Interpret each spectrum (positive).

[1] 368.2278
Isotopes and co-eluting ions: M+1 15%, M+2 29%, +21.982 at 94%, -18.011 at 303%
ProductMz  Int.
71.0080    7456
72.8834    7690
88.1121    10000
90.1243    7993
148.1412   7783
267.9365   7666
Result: Tentative composition C16H34NO8+. Another ion of the same compound would help confirm this. Much of the strong signal is not assigned to this ion. tR 18.8 min. Collision energy 30.

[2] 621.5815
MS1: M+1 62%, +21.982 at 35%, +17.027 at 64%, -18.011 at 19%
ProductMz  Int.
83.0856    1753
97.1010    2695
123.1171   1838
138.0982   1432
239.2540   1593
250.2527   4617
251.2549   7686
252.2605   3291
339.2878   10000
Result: Tentative composition C40H77O4+. Much of the strong signal is not assigned to this ion. tR 18.8 min. Collision energy 30.

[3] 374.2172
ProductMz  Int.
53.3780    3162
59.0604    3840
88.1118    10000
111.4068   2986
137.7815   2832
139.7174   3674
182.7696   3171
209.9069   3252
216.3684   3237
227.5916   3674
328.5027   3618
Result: Tentative composition C18H32NO7+. This scan alone may not settle the call. Much of the strong signal is not assigned to this ion. The spectrum may be mixed. tR 18.8 min. Collision energy 30.

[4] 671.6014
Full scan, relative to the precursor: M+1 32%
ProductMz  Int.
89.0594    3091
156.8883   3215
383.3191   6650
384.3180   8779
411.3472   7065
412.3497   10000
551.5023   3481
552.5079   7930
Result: Composition C40H80NO6+; not identified further. The selected precursor is its M+1 isotope peak. tR 18.8 min. Collision energy 30.

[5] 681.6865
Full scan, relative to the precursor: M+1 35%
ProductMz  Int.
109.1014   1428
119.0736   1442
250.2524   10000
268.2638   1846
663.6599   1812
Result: Likely the lipid Cer 43:1;O2 (C43H85NO3, [M+NH4]+). Estimated probability 0.72. tR 18.8 min. Collision energy 30.
Fragment ions: 109.1014 = C8H13+ | 119.0736 = C8H9N+• | 250.2524 = C17H32N+ | 268.2638 = C17H34NO+

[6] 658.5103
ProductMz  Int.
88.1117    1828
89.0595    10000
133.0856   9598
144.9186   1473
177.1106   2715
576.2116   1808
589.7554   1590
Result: Tentative composition C33H72NO11+. Class: Organooxygen compounds. Estimated probability 0.63. The spectrum may be mixed. tR 18.8 min. Collision energy 30.
Fragment ions: 89.0595 = C4H9O2+ | 133.0856 = C6H13O3+
Chance of each structure for C33H68O11 [M+NH4]+: C13-Alcohol-10-ethoxylate, CCCCCCCCCCCCCOCCOCCOCCOCCOCCOCCOCCOCCOCCOCCO (0.16) | something else (0.84)

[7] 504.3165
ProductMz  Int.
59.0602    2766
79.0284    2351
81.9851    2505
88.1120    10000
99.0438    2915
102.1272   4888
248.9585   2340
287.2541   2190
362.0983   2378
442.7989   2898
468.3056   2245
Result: Low-mass fragments fit 102.1272 C6H16N+, 99.0438 C5H7O2+, 88.1120 C5H14N+, 59.0602 C2H7N2+. The spectrum may be mixed. tR 18.8 min. Collision energy 30.

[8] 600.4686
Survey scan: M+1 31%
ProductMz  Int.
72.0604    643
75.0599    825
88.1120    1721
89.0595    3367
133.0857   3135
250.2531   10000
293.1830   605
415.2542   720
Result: Tentative composition C30H66NO10+. Estimated probability 0.61. tR 18.8 min. Collision energy 30.
Fragment ions: 89.0595 = C4H9O2+ | 133.0857 = C6H13O3+ | 250.2531 = C17H32N+ | 415.2542 = C18H39O10+

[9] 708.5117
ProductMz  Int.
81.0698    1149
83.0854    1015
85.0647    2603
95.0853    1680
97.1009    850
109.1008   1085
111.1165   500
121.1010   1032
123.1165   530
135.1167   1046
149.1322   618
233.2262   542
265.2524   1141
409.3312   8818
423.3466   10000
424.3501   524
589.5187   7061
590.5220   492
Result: Low-mass fragments fit 149.1322 C11H17+, 135.1167 C10H15+, 123.1165 C9H15+, 121.1010 C9H13+, 111.1165 C8H15+, 109.1008 C8H13+, 97.1009 C7H13+, 95.0853 C7H11+, 85.0647 C5H9O+, 83.0854 C6H11+, 81.0698 C6H9+. The spectrum may be mixed. tR 18.8 min. Collision energy 30.

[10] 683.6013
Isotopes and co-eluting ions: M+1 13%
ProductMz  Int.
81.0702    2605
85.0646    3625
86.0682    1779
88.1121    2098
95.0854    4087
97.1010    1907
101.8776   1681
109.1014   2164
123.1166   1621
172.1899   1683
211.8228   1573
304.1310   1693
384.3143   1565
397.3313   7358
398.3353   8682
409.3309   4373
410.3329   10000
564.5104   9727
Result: Composition C41H80NO6+; not identified further. Class: Glycerolipids. The selected precursor is its M+1 isotope peak. Estimated probability 0.96. tR 18.8 min. Collision energy 30.

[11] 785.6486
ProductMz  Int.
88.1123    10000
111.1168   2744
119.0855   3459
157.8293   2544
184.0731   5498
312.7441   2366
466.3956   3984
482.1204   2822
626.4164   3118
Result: Low-mass fragments fit 119.0855 C9H11+, 111.1168 C8H15+, 88.1123 C5H14N+. The spectrum may be mixed. tR 18.8 min. Collision energy 30.

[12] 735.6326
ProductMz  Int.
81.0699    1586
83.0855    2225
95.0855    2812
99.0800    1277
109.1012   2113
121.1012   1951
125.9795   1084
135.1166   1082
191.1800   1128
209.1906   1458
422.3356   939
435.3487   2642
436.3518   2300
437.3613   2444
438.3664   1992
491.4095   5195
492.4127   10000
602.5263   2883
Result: Tentative composition C45H84NO6+. The selected precursor is its M+1 isotope peak. Estimated probability 0.84. tR 18.8 min. Collision energy 30.

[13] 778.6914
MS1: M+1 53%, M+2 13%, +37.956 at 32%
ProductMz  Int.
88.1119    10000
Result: Tentative composition C48H92NO6+. Estimated probability 0.65. tR 18.8 min. Collision energy 30.

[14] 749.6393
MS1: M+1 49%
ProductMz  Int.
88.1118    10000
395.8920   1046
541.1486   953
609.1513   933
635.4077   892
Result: Low-mass fragments fit 88.1118 C5H14N+. Candidate ion formulas, none certain: C45H85N2O6+ 0.15. tR 18.8 min. Collision energy 30.

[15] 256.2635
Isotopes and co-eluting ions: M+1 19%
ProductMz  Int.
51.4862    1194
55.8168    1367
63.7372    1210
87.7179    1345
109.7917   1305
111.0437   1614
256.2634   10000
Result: Tentative composition C16H34NO+. May be an in-source fragment. tR 18.8 min. Collision energy 30.

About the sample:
Acquired on: Thermo Orbitrap ID-X Tribrid
Run type: pooled QC
Method: positive mode lipidomics, C18
This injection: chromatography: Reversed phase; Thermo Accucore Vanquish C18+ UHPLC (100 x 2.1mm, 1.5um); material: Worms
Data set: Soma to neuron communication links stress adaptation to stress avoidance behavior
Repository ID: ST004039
